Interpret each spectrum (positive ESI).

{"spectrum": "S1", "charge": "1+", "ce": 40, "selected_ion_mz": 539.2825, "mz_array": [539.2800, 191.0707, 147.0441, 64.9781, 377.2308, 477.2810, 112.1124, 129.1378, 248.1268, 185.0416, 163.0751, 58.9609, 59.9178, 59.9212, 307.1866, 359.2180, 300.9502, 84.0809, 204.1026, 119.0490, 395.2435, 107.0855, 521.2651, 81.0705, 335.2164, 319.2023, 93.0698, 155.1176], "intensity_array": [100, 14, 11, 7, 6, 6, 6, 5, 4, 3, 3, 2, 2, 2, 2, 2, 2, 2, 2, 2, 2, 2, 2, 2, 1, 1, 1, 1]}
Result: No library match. Ranked ion formulas (unconfirmed): C22H44N4O9P+ (score 0.37, explains 79%); C26H44N4O4PS+ (score 0.27, explains 79%). Neutral losses: C6H10O5 to 377.2308. By mass alone: 112.1124 C7H14N+, 107.0855 C8H11+, 93.0698 C7H9+, 84.0809 C5H10N+, 81.0705 C6H9+. Eluted at 372 s.

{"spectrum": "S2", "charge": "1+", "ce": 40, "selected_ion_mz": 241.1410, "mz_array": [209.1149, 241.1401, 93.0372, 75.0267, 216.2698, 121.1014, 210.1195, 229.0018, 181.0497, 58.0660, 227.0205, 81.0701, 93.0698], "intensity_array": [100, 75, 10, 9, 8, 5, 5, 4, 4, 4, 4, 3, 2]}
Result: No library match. No confident formula. Neutral losses: CH4O to 209.1149. Eluted at 371 s.

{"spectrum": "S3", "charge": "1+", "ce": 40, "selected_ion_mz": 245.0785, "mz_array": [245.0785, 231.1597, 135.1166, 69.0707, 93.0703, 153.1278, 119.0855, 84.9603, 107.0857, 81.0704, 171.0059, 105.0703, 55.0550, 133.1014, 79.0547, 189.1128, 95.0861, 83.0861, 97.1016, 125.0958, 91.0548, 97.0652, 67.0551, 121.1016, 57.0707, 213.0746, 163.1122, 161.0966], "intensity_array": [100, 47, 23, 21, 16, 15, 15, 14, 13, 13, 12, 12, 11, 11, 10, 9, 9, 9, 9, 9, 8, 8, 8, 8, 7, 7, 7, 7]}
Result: Tentative composition C12H14NaO4+. May be an in-source fragment. The spectrum may be mixed. Eluted at 373 s.
Peak formulas, by exact mass: 245.0785 = precursor; 161.0966 = C11H13O+ (loss of CHNaO3); 133.1014 = C10H13+; 125.0958 = C8H13O+; 121.1016 = C9H13+; 119.0855 = C9H11+; 107.0857 = C8H11+; 105.0703 = C8H9+; 97.0652 = C6H9O+; 95.0861 = C7H11+; 93.0703 = C7H9+; 91.0548 = C7H7+; 83.0861 = C6H11+; 81.0704 = C6H9+; 79.0547 = C6H7+; 69.0707 = C5H9+; 67.0551 = C5H7+; 57.0707 = C4H9+; 55.0550 = C4H7+

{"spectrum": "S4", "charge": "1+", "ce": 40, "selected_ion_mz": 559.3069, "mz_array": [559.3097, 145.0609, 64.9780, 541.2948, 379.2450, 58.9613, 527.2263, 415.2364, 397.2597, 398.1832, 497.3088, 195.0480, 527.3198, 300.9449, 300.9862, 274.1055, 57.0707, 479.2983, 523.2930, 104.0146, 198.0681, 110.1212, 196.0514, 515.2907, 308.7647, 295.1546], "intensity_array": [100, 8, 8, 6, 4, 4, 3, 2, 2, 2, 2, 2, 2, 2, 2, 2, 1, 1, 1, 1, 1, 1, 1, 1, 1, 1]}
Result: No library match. No confident formula. Neutral losses: C6H12O6 to 379.2450. By mass alone: 145.0609 C5H9N2O3+, 57.0707 C4H9+. Eluted at 373 s.

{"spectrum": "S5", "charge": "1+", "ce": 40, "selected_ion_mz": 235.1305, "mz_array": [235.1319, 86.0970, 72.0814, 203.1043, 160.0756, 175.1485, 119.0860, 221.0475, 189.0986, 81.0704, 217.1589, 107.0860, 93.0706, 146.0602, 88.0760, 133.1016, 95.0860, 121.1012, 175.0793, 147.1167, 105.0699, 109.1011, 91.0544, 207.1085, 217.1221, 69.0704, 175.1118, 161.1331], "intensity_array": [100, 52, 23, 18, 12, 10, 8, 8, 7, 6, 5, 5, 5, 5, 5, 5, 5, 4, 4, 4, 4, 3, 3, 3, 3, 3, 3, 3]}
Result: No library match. No confident formula. Neutral losses: CH4O to 203.1043. By mass alone: 121.1012 C9H13+, 109.1011 C8H13+, 107.0860 C8H11+, 95.0860 C7H11+, 93.0706 C7H9+, 88.0760 C4H10NO+, 86.0970 C5H12N+, 81.0704 C6H9+, 72.0814 C4H10N+, 69.0704 C5H9+. Eluted at 371 s.

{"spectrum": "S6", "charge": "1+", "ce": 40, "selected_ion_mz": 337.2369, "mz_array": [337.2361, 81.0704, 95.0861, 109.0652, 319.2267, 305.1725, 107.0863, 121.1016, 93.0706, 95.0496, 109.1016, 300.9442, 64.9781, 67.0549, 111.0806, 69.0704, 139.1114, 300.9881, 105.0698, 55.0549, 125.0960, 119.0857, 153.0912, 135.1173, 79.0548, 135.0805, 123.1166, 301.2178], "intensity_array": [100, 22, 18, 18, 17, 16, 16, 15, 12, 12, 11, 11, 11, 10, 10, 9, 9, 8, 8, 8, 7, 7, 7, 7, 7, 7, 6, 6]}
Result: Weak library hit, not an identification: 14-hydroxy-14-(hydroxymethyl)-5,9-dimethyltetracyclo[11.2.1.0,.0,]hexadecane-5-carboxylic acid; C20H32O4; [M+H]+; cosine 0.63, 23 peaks. Ranked ion formulas (unconfirmed): C20H33O4+ (score 0.95, explains 81%). Assuming C20H33O4+: fragments: 319.2267 C20H31O3+, 301.2178 C20H29O2+, 153.0912 C9H13O2+, 139.1114 C9H15O+, 135.1173 C10H15+, 135.0805 C9H11O+, 125.0960 C8H13O+, 123.1166 C9H15+, 121.1016 C9H13+, 119.0857 C9H11+, 111.0806 C7H11O+, 109.1016 C8H13+, 109.0652 C7H9O+, 107.0863 C8H11+, 105.0698 C8H9+, 95.0861 C7H11+, 95.0496 C6H7O+, 93.0706 C7H9+, 81.0704 C6H9+, 79.0548 C6H7+, 69.0704 C5H9+, 67.0549 C5H7+, 55.0549 C4H7+. Neutral losses: H2O to 319.2267. The spectrum may be mixed. Eluted at 372 s.

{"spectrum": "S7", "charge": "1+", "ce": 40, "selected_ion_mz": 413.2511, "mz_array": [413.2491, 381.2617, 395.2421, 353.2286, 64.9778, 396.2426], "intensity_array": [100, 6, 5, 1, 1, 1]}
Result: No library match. Ranked ion formulas (unconfirmed): C20H38NaO7+ (score 0.63, explains 67%); C26H37O2S+ (score 0.12, explains 67%). Top candidate: [M+Na]+ of C20H38O7. Neutral losses: H2O to 395.2421. Eluted at 371 s.

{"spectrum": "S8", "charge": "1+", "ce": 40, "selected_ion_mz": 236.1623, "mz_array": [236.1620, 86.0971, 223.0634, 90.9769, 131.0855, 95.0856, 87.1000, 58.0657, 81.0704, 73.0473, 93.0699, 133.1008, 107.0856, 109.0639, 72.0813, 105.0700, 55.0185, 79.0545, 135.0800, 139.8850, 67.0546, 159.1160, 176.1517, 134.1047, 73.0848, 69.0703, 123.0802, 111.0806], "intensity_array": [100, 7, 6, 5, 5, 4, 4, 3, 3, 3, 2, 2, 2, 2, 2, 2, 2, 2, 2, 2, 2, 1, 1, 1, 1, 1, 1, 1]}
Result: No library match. No confident formula. By mass alone: 133.1008 C10H13+, 111.0806 C7H11O+, 95.0856 C7H11+, 86.0971 C5H12N+, 81.0704 C6H9+, 72.0813 C4H10N+, 69.0703 C5H9+, 67.0546 C5H7+, 58.0657 C3H8N+, 55.0185 C3H3O+. The spectrum may be mixed. Eluted at 372 s.

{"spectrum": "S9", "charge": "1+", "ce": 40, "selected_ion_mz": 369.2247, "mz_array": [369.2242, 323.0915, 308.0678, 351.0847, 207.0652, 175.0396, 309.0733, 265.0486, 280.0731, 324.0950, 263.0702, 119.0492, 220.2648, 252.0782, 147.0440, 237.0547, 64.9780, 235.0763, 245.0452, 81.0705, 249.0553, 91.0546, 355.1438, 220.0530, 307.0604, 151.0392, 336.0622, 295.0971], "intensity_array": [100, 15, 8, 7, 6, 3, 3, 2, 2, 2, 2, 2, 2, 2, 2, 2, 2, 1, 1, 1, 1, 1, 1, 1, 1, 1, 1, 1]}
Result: Tentative composition C18H34NaO6+. Another ion of the same compound would help confirm this. Eluted at 374 s.

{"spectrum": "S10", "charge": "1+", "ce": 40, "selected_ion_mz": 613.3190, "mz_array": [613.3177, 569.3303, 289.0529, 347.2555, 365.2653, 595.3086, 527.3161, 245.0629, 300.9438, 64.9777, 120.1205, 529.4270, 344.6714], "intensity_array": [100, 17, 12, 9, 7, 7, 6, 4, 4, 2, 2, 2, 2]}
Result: Likely formula C29H50O12 ([M+Na]+, ion C29H50NaO12+). Eluted at 373 s.
Peak formulas, by exact mass: 613.3177 = precursor; 595.3086 = C29H48NaO11+ (loss of H2O); 569.3303 = C28H50NaO10+ (loss of CO2); 347.2555 = C20H36NaO3+; 289.0529 = C9H14NaO9+; 245.0629 = C8H14NaO7+

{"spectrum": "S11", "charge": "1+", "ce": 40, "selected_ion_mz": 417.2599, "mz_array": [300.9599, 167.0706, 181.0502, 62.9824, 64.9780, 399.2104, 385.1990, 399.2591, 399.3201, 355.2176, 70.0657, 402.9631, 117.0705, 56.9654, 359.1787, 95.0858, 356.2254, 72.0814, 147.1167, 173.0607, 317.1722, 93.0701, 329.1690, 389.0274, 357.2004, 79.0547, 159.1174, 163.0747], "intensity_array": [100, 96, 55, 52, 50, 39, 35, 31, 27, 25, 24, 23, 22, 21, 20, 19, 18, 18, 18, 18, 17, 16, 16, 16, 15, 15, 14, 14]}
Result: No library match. No confident formula. By mass alone: 159.1174 C12H15+, 147.1167 C11H15+, 117.0705 C9H9+, 95.0858 C7H11+, 93.0701 C7H9+, 79.0547 C6H7+, 72.0814 C4H10N+, 70.0657 C4H8N+. The spectrum may be mixed. Eluted at 371 s.

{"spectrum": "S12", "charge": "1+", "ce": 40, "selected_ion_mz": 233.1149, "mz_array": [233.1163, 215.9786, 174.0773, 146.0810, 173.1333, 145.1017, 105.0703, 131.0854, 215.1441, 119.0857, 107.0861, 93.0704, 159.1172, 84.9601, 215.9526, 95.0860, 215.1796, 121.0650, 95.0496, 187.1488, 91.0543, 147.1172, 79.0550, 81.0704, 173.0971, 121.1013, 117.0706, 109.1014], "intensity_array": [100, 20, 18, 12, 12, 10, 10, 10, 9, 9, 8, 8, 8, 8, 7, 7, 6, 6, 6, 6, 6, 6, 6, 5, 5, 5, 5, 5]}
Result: Likely formula C12H18O3 ([M+Na]+, ion C12H18NaO3+). A better scan would help confirm this. Eluted at 374 s.
Peak formulas, by exact mass: 233.1163 = precursor; 173.0971 = C12H13O+ (loss of H5NaO2); 159.1172 = C12H15+ (loss of H3NaO3); 147.1172 = C11H15+ (loss of CH3NaO3); 145.1017 = C11H13+ (loss of CH5NaO3); 131.0854 = C10H11+; 121.1013 = C9H13+; 121.0650 = C8H9O+; 119.0857 = C9H11+; 117.0706 = C9H9+; 109.1014 = C8H13+; 107.0861 = C8H11+; 105.0703 = C8H9+; 95.0860 = C7H11+; 95.0496 = C6H7O+; 93.0704 = C7H9+; 91.0543 = C7H7+; 81.0704 = C6H9+; 79.0550 = C6H7+

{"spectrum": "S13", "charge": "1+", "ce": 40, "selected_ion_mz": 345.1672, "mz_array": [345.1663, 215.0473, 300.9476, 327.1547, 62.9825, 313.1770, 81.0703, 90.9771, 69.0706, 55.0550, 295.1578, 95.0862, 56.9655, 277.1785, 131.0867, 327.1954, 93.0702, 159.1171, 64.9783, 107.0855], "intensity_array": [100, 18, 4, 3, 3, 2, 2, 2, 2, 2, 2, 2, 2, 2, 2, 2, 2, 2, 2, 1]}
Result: Tentative composition C18H26NaO5+. A better scan would help confirm this. Eluted at 371 s.

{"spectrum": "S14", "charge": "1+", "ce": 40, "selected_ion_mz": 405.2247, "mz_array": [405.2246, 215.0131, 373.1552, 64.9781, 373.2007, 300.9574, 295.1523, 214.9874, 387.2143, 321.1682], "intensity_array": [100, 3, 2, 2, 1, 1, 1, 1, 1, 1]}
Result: Tentative composition C21H34NaO6+. Eluted at 374 s.

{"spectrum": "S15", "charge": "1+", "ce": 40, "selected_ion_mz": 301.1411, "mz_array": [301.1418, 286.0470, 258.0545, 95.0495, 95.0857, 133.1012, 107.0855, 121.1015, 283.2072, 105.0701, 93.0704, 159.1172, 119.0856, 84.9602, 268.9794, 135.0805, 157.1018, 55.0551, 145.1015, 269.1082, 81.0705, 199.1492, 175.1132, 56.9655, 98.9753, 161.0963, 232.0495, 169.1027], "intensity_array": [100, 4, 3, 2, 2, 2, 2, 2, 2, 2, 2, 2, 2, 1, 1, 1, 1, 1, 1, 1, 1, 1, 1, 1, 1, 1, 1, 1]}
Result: Tentative composition C16H22NaO4+. Eluted at 374 s.
Peak formulas, by exact mass: 301.1418 = precursor; 199.1492 = C15H19+; 175.1132 = C12H15O+; 161.0963 = C11H13O+; 159.1172 = C12H15+; 157.1018 = C12H13+; 145.1015 = C11H13+; 135.0805 = C9H11O+; 133.1012 = C10H13+; 121.1015 = C9H13+; 119.0856 = C9H11+; 107.0855 = C8H11+; 105.0701 = C8H9+; 95.0857 = C7H11+; 95.0495 = C6H7O+; 93.0704 = C7H9+; 81.0705 = C6H9+; 55.0551 = C4H7+

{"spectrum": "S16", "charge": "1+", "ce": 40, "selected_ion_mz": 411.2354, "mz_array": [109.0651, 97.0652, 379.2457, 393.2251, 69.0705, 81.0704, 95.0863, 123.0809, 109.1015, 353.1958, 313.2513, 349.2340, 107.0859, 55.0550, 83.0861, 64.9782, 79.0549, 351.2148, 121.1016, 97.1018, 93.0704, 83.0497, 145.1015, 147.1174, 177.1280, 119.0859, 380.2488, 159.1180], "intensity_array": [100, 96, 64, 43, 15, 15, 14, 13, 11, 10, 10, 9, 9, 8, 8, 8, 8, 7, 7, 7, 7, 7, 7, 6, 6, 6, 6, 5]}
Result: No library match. No confident formula. Neutral losses: H2O to 393.2251. By mass alone: 159.1180 C12H15+, 147.1174 C11H15+, 145.1015 C11H13+, 123.0809 C8H11O+, 121.1016 C9H13+, 119.0859 C9H11+, 109.1015 C8H13+, 109.0651 C7H9O+, 107.0859 C8H11+, 97.1018 C7H13+, 97.0652 C6H9O+, 95.0863 C7H11+, 93.0704 C7H9+, 83.0861 C6H11+, 83.0497 C5H7O+, 81.0704 C6H9+, 79.0549 C6H7+, 69.0705 C5H9+, 55.0550 C4H7+. The spectrum may be mixed. Eluted at 373 s.

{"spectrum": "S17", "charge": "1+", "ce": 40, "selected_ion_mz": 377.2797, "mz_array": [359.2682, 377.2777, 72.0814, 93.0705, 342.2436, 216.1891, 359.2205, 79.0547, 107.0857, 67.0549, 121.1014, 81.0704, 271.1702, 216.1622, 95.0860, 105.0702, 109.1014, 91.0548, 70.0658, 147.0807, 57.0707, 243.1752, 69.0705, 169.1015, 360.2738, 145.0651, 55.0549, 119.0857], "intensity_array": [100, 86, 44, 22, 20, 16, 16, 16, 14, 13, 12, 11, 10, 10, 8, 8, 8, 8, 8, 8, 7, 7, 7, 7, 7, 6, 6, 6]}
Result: Likely formula C22H36N2O3 ([M+H]+, ion C22H37N2O3+). The spectrum may be mixed. Eluted at 371 s.
Peak formulas, by exact mass: 377.2777 = precursor; 342.2436 = C22H32NO2+ (loss of H2O + NH3); 243.1752 = C17H23O+; 169.1015 = C13H13+; 147.0807 = C10H11O+; 145.0651 = C10H9O+; 121.1014 = C9H13+; 119.0857 = C9H11+; 109.1014 = C8H13+; 107.0857 = C8H11+; 105.0702 = C8H9+; 95.0860 = C7H11+; 93.0705 = C7H9+; 91.0548 = C7H7+; 81.0704 = C6H9+; 79.0547 = C6H7+; 72.0814 = C4H10N+; 70.0658 = C4H8N+; 69.0705 = C5H9+; 67.0549 = C5H7+; 57.0707 = C4H9+; 55.0549 = C4H7+

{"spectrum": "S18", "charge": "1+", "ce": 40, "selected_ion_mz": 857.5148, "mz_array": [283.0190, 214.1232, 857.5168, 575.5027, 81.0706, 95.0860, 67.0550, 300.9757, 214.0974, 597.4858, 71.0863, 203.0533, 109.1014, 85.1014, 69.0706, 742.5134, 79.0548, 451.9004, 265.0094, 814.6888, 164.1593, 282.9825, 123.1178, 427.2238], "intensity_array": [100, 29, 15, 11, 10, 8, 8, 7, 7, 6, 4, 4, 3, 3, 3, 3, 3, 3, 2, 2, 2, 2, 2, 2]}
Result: Likely formula C43H79O13P ([M+Na]+, ion C43H79NaO13P+). Likely class: Glycerophospholipids. Eluted at 372 s.
Peak formulas, by exact mass: 857.5168 = precursor; 300.9757 = C10H6O9P+; 283.0190 = C6H13NaO9P+; 95.0860 = C7H11+; 81.0706 = C6H9+; 67.0550 = C5H7+

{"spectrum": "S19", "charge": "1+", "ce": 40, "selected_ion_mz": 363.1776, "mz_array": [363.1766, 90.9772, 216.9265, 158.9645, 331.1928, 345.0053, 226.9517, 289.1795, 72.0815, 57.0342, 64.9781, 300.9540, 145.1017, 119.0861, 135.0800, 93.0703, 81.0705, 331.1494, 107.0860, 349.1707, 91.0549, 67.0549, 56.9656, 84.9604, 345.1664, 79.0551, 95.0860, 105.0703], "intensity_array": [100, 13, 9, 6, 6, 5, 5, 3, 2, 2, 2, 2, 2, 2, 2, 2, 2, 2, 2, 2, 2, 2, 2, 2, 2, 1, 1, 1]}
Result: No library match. No confident formula. By mass alone: 145.1017 C11H13+, 119.0861 C9H11+, 107.0860 C8H11+, 105.0703 C8H9+, 95.0860 C7H11+, 93.0703 C7H9+, 91.0549 C7H7+, 81.0705 C6H9+, 79.0551 C6H7+, 72.0815 C4H10N+, 67.0549 C5H7+, 57.0342 C3H5O+. The spectrum may be mixed. Eluted at 373 s.

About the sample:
Organism or sample type: Triticum aestivum
Mass spectrometer: Thermo Q Exactive HF-X Orbitrap
Material: grain
Strain: Zhengmai 7698
Extract: 80% methanol
Method: positive polarity, C18
Run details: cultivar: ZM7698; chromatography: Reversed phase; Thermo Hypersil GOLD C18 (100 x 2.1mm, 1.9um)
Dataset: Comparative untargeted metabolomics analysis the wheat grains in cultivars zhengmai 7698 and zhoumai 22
